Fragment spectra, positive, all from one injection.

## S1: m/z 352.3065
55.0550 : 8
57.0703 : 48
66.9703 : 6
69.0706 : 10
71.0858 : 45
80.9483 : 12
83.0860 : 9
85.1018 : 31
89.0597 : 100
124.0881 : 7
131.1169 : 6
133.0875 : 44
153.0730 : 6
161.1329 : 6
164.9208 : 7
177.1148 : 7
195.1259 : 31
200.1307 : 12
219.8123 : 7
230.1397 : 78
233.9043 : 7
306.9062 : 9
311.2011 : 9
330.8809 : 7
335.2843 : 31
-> [M+NH4]+ of C18H38O5; a weak lead is 2-[2-[2-(2-decoxyethoxy)ethoxy]ethoxy]ethanol, CCCCCCCCCCOCCOCCOCCOCCO or something close to it. Class: Organooxygen compounds. Elutes at 5.2 min.
Structure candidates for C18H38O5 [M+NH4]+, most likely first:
- 2-[2-[2-(2-decoxyethoxy)ethoxy]ethoxy]ethanol, CCCCCCCCCCOCCOCCOCCOCCO: 53%
- 2-[2-[2-[2-(8-methylnonoxy)ethoxy]ethoxy]ethoxy]ethanol, CC(C)CCCCCCCOCCOCCOCCOCCO: 8%
- something else: 39%
Peak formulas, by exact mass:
- 161.1329 C12H17+
- 85.1018 C6H13+
- 83.0860 C6H11+
- 71.0858 C5H11+
- 69.0706 C5H9+
- 57.0703 C4H9+
- 55.0550 C4H7+

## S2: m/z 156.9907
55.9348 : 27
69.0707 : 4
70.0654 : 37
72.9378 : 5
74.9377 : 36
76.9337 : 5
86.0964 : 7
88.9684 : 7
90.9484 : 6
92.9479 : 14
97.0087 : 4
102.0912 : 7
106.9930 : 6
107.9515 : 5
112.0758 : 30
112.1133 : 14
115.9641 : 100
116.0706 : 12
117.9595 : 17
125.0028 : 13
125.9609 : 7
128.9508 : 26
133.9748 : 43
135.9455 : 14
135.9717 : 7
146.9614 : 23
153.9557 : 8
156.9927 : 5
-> Likely inorganic or metal-containing ion. A better scan would help confirm this. Elutes at 5.2 min.

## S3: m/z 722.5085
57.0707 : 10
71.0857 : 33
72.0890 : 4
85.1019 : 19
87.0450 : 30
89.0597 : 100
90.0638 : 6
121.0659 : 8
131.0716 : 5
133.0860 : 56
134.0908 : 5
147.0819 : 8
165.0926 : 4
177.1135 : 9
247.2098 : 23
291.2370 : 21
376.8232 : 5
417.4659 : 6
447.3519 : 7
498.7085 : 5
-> [M+NH4]+ of C37H68O12; a weak lead is CCCCCCCCCc1ccc(OCCOCCOCCOCCOCCOCCOCCOCCOCCOCCOCCO)cc1 or something close to it. Class: Phenol ethers. Elutes at 5.3 min.
Structure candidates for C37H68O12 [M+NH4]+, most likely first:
- CCCCCCCCCc1ccc(OCCOCCOCCOCCOCCOCCOCCOCCOCCOCCOCCO)cc1: 35%
- CCCCCCC(C)(C)c1ccc(OCCOCCOCCOCCOCCOCCOCCOCCOCCOCCOCCO)cc1: 11%
- CCC(C)CCC(CC)c1ccc(OCCOCCOCCOCCOCCOCCOCCOCCOCCOCCOCCO)cc1: 6%
- something else: 48%
Peak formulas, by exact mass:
- 133.0860 C6H13O3+
- 121.0659 C8H9O+
- 89.0597 C4H9O2+
- 87.0450 C4H7O2+
- 85.1019 C6H13+
- 71.0857 C5H11+
- 57.0707 C4H9+

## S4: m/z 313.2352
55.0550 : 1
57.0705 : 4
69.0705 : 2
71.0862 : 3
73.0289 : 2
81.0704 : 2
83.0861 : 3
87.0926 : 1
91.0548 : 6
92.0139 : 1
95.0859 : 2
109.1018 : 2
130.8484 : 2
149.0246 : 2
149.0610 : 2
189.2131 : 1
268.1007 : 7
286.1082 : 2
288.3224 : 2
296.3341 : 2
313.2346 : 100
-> Unknown. Elutes at 5.2 min.

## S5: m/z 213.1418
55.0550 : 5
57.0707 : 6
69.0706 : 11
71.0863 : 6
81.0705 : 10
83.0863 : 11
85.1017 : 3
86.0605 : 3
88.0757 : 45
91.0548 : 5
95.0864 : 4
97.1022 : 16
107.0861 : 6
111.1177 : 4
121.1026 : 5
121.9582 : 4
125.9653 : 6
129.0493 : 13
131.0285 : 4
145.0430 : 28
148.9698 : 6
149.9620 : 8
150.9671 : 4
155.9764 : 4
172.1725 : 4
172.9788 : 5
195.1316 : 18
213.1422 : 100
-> Neutral losses: H2O to 195.1316. Elutes at 5.2 min.

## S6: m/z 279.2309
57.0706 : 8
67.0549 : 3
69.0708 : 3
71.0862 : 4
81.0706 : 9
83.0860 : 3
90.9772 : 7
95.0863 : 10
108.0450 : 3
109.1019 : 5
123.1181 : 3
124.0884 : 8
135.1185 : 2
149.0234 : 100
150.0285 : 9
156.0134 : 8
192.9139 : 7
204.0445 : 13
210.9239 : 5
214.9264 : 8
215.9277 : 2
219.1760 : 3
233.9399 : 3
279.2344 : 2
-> Tentative composition C18H31O2+. Some main peaks are unassigned, so the spectrum may be mixed. Elutes at 5.2 min.

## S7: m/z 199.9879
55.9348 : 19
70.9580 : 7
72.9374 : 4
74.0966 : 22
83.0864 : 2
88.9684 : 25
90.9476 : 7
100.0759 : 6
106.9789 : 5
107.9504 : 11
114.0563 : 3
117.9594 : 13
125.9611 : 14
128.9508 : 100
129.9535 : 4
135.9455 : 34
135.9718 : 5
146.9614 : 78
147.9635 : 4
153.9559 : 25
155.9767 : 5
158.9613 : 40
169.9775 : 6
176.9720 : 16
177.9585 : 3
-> Likely inorganic or metal-containing ion. Elutes at 5.2 min.

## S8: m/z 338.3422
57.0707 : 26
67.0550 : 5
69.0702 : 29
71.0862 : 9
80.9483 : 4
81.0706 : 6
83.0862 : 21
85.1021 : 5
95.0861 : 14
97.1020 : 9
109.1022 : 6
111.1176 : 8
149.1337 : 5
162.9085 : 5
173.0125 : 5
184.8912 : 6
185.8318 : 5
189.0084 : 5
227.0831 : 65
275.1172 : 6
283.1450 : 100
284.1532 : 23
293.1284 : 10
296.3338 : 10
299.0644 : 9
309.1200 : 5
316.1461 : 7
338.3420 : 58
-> Composition C22H44NO+; not identified further. Some main peaks are unassigned, so the spectrum may be mixed. Elutes at 5.3 min.

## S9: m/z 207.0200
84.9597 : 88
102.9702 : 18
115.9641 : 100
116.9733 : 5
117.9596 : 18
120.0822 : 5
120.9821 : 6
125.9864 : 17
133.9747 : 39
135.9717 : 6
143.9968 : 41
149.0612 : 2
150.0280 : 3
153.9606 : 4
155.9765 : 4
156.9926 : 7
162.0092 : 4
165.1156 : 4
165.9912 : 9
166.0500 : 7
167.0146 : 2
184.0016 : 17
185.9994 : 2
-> Likely inorganic or metal-containing ion. Elutes at 5.3 min.

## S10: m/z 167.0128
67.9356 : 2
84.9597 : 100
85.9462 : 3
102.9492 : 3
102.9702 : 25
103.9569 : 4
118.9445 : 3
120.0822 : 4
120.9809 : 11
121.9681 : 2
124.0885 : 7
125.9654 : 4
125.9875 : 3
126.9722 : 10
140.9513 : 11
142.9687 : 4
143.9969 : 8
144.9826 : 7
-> Likely inorganic or metal-containing ion. Elutes at 5.2 min.

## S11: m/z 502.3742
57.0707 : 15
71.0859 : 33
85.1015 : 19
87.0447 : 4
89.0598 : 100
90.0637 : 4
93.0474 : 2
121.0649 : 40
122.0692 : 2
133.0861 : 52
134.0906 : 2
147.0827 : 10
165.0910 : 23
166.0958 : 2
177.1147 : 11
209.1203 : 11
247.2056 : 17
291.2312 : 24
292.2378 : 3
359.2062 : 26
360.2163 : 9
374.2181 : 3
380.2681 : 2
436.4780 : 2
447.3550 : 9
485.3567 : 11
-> [M+NH4]+ of C27H48O7; a weak lead is CCCCCCCCCc1ccc(OCCOCCOCCOCCOCCOCCO)cc1 or something close to it. Class: Benzene and substituted derivatives. Elutes at 5.3 min.
Structure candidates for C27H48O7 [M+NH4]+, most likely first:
- CCCCCCC(C)(C)c1ccc(OCCOCCOCCOCCOCCOCCO)cc1: 21%
- CCCCCCCCCc1ccc(OCCOCCOCCOCCOCCOCCO)cc1: 14%
- something else: 65%
Peak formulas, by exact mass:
- 359.2062 C18H31O7+
- 247.2056 C17H27O+
- 209.1203 C15H15N+•
- 165.0910 C10H13O2+
- 121.0649 C8H9O+
- 87.0447 C4H7O2+
- 85.1015 C6H13+
- 71.0859 C5H11+
- 57.0707 C4H9+

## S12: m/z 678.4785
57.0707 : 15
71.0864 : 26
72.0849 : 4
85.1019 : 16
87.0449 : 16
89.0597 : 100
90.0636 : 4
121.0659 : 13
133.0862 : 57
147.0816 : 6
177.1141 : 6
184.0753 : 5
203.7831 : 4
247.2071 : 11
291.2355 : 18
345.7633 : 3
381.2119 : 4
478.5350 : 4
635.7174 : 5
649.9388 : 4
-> [M+NH4]+ of C35H64O11; a weak lead is CC(C)CCCCCCc1ccc(OCCOCCOCCOCCOCCOCCOCCOCCOCCOCCO)cc1 or something close to it. Class: Phenol ethers. Elutes at 5.2 min.
Structure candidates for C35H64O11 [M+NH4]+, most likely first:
- CCCCCCCCCc1ccc(OCCOCCOCCOCCOCCOCCOCCOCCOCCOCCO)cc1: 29%
- CCCCCCC(C)(C)c1ccc(OCCOCCOCCOCCOCCOCCOCCOCCOCCOCCO)cc1: 14%
- CC(C)C(C)CC(C)(C)c1ccc(OCCOCCOCCOCCOCCOCCOCCOCCOCCOCCO)cc1: 6%
- CC(C)CCCCCCc1ccc(OCCOCCOCCOCCOCCOCCOCCOCCOCCOCCO)cc1: 3%
- something else: 48%
Peak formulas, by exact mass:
- 247.2071 C17H27O+
- 184.0753 C12H10NO+
- 133.0862 C6H13O3+
- 121.0659 C8H9O+
- 89.0597 C4H9O2+
- 87.0449 C4H7O2+
- 85.1019 C6H13+
- 71.0864 C5H11+
- 57.0707 C4H9+

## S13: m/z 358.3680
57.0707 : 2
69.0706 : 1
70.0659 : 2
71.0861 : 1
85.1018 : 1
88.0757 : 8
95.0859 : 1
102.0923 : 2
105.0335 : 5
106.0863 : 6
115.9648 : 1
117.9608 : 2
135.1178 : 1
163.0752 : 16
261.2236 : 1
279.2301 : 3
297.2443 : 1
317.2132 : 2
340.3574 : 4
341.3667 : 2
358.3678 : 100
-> Composition C22H48NO2+; not identified further. Elutes at 5.2 min.

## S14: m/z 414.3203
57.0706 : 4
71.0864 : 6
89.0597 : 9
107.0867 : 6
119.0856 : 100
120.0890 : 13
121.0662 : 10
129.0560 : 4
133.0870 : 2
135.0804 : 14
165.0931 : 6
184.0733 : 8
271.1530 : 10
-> Tentative composition C23H44NO5+. Elutes at 5.2 min.
Peak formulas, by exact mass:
- 271.1530 C14H23O5+
- 135.0804 C9H11O+
- 119.0856 C9H11+
- 71.0864 C5H11+

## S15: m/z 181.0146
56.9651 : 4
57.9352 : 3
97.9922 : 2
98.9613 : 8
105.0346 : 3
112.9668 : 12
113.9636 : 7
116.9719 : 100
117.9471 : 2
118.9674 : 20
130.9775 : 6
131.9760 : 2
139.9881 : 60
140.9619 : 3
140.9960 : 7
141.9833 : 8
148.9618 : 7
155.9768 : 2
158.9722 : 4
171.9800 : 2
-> Likely inorganic or metal-containing ion. Elutes at 5.2 min.

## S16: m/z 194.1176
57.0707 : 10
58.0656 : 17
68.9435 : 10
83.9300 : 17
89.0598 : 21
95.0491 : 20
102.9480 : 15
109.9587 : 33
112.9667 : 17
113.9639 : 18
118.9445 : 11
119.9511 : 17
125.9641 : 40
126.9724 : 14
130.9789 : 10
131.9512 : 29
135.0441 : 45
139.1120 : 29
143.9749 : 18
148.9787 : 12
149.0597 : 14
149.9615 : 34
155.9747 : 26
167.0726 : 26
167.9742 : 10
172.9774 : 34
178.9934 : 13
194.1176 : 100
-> Tentative composition C11H16NO2+. Some main peaks are unassigned, so the spectrum may be mixed. Elutes at 5.2 min.

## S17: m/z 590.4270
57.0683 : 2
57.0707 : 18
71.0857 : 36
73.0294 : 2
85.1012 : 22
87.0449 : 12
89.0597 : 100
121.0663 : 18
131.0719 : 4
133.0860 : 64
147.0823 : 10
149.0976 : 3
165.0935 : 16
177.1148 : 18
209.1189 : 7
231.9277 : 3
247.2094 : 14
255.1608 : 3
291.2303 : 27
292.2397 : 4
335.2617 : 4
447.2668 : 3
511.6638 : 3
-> [M+NH4]+ of C31H56O9; a weak lead is CCCCCCCCCc1ccc(OCCOCCOCCOCCOCCOCCOCCOCCO)cc1 or something close to it. Class: Phenol ethers. Elutes at 5.2 min.
Structure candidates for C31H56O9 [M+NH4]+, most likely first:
- CCCCCCCCCc1ccc(OCCOCCOCCOCCOCCOCCOCCOCCO)cc1: 42%
- CCCCCCC(C)(C)c1ccc(OCCOCCOCCOCCOCCOCCOCCOCCO)cc1: 7%
- CCC(C)CCC(CC)c1ccc(OCCOCCOCCOCCOCCOCCOCCOCCO)cc1: 3%
- something else: 48%
Peak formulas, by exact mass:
- 291.2303 C19H31O2+
- 87.0449 C4H7O2+
- 85.1012 C6H13+
- 71.0857 C5H11+
- 57.0707 C4H9+

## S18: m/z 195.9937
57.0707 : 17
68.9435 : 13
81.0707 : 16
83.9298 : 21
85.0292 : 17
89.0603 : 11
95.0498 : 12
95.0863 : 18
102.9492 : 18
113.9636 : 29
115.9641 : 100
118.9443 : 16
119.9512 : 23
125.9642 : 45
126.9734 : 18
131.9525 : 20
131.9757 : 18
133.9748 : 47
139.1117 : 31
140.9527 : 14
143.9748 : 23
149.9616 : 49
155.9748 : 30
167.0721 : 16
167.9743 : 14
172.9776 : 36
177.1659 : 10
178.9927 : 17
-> Likely inorganic or metal-containing ion. A better scan would help confirm this. Elutes at 5.2 min.

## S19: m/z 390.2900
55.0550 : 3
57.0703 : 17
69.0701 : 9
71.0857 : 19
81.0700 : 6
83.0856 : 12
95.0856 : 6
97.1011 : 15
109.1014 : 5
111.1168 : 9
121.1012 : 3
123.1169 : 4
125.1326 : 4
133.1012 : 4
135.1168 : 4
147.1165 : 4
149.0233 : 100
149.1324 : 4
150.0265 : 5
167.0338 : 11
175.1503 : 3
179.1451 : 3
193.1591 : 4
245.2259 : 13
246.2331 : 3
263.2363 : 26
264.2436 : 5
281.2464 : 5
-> No annotation. Elutes at 5.3 min.

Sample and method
Acquired on: Q Exactive
Study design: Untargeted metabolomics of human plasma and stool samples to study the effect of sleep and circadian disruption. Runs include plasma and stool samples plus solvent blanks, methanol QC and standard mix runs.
Run type: blank
Method: C18 RP-UHPLC, positive mode, Q Exactive
Dataset: ONR HumanStudy
Repository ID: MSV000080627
